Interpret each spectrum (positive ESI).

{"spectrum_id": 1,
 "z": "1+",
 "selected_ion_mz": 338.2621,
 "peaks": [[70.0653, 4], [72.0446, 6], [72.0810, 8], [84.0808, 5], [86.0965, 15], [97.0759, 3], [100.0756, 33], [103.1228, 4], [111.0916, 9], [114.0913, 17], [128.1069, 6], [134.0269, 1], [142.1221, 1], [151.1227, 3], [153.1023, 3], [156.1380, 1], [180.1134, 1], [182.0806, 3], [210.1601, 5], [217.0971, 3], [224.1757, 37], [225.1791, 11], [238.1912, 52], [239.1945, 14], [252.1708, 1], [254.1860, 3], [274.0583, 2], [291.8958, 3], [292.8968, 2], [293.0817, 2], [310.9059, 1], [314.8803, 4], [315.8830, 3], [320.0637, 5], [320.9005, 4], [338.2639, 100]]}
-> Ion formula probably C18H33N4O2+. The selected precursor is its M+1 isotope peak. Estimated probability 0.60. Eluted at 1.7 min.

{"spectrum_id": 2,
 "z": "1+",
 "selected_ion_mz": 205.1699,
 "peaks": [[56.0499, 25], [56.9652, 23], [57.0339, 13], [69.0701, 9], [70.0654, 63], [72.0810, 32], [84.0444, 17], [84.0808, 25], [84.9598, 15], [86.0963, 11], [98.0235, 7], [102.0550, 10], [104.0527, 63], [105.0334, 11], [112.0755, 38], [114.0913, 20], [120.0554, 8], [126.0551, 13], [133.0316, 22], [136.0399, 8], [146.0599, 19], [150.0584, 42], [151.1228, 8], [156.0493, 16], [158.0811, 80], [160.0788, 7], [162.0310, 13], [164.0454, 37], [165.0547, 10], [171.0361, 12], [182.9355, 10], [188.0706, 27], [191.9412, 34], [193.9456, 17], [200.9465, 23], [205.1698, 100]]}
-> Ion formula probably C13H21N2+. Another ion of the same compound would help confirm this. Much of the strong signal is not assigned to this ion. Eluted at 1.7 min.

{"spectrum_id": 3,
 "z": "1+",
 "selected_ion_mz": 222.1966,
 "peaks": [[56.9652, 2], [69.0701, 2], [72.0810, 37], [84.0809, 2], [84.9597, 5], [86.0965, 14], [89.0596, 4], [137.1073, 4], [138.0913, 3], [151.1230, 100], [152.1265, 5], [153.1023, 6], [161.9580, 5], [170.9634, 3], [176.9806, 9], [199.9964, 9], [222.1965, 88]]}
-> Ion formula probably C13H24N3+. This spectrum alone may not be enough to confirm it. Estimated probability 0.79. Eluted at 1.6 min.
Peaks:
- 72.0810 = C4H10N+
- 86.0965 = C5H12N+
- 151.1230 = C9H15N2+
- 222.1965 = C13H24N3+ (precursor)

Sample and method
Source: Homo sapiens
MS platform: Q Exactive
Study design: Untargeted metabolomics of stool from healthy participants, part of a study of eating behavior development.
Material: stool
Extract: ethanol-water (9:1)
Clinical group: healthy
Method: C18 RP-UHPLC, Q Exactive, positive mode
Dataset: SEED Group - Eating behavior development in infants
